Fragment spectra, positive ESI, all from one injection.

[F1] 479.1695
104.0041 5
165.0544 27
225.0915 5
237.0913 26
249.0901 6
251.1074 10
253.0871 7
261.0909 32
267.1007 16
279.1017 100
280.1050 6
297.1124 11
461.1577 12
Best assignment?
Best ion formula, uncertain: C27H27O8+. Estimated probability 0.83. Observed at 3.7 min.
Assigned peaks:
165.0544 C9H9O3+
225.0915 C15H13O2+
237.0913 C16H13O2+
249.0901 C17H13O2+
251.1074 C17H15O2+
261.0909 C18H13O2+
267.1007 C17H15O3+
279.1017 C18H15O3+
297.1124 C18H17O4+ loss of C9H10O4

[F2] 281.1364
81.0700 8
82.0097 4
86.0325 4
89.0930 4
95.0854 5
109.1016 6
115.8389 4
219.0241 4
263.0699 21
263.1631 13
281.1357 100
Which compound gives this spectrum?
Small ions: 109.1016 C8H13+, 95.0854 C7H11+, 81.0700 C6H9+. Observed at 3.8 min.

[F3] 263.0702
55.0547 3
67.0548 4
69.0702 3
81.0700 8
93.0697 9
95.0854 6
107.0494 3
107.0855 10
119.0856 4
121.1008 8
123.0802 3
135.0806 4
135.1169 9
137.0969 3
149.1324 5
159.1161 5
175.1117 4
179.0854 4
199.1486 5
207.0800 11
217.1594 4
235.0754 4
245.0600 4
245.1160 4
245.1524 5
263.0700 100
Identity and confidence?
Composition C17H11O3+; not identified further. Observed at 3.8 min.

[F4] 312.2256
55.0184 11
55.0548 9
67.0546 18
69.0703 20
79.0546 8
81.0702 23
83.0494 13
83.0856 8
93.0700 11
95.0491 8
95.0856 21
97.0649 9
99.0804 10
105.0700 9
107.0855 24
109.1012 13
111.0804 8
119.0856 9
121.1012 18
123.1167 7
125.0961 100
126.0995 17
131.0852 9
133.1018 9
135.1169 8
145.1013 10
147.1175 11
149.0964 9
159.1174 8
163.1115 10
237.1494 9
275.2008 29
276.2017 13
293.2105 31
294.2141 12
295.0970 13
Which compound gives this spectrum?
Small ions: 111.0804 C7H11O+, 109.1012 C8H13+, 107.0855 C8H11+, 105.0700 C8H9+, 99.0804 C6H11O+, 97.0649 C6H9O+, 95.0856 C7H11+, 95.0491 C6H7O+, 93.0700 C7H9+, 83.0856 C6H11+, 83.0494 C5H7O+, 81.0702 C6H9+, 79.0546 C6H7+, 69.0703 C5H9+, 67.0546 C5H7+. Observed at 3.8 min.

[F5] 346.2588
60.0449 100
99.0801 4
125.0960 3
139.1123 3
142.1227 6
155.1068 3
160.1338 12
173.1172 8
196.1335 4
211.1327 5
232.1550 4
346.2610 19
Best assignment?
Best ion formula, uncertain: C18H36NO5+. A better scan would help confirm this. Estimated probability 0.75. Observed at 3.8 min.
Assigned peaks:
60.0449 C2H6NO+
142.1227 C8H16NO+
160.1338 C8H18NO2+ loss of C10H18O3
173.1172 C9H17O3+ loss of C9H19NO2
232.1550 C11H22NO4+ loss of C7H14O
346.2610 C18H36NO5+ precursor

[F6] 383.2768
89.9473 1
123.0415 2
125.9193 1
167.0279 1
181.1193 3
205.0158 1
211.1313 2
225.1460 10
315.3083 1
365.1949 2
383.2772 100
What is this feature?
Best ion formula, uncertain: C20H40NaO5+. A better scan would help confirm this. Estimated probability 0.69. Observed at 3.8 min.
Assigned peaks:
123.0415 C5H8NaO2+
181.1193 C9H18NaO2+
211.1313 C10H20NaO3+ loss of C10H20O2
225.1460 C11H22NaO3+ loss of C9H18O2
383.2772 C20H40NaO5+ precursor

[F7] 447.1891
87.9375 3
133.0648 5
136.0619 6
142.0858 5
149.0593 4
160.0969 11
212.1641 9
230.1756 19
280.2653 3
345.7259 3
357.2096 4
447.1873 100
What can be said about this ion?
Best ion formula, uncertain: C24H28N2NaO5+. A better scan would help confirm this. Observed at 3.8 min.

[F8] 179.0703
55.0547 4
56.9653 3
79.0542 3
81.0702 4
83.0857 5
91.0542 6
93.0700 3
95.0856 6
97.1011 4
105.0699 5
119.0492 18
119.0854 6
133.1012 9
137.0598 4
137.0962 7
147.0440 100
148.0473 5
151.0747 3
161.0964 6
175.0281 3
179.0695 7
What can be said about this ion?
Tentatively Methyl 4-hydroxycinnamate, COC(=O)C=Cc1ccc(O)cc1 (C10H10O3, [M+H]+). Estimated probability 0.63. Observed at 3.8 min.
Assigned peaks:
55.0547 C4H7+ loss of C6H4O3
81.0702 C6H9+ loss of C4H2O3
91.0542 C7H7+ loss of C3H4O3
95.0856 C7H11+ loss of C3O3
105.0699 C8H9+ loss of C2H2O3
119.0492 C8H7O+ loss of C2H4O2
137.0598 C8H9O2+ loss of C2H2O
147.0440 C9H7O2+ loss of CH4O
179.0695 C10H11O3+ precursor
Structure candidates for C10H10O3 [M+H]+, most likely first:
Methyl 4-hydroxycinnamate, COC(=O)C=Cc1ccc(O)cc1 0.63
methyl (2E)-3-(3-hydroxyphenyl)acrylate, COC(=O)C=Cc1cccc(O)c1 0.04
something else 0.33

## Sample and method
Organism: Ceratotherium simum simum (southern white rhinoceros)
Mass spectrometer: Q Exactive
Sample: sex: female; health: healthy; latitude and longitude as deposited: 32.88 N, 117.23 W; method: C18 reverse phase, positive ESI, Q Exactive; extract: methanol-water (1:1); setting: zoo; material: feces
Data set: SD Zoo - Rhino fecal samples 2019
Keywords: Rhino, fecal
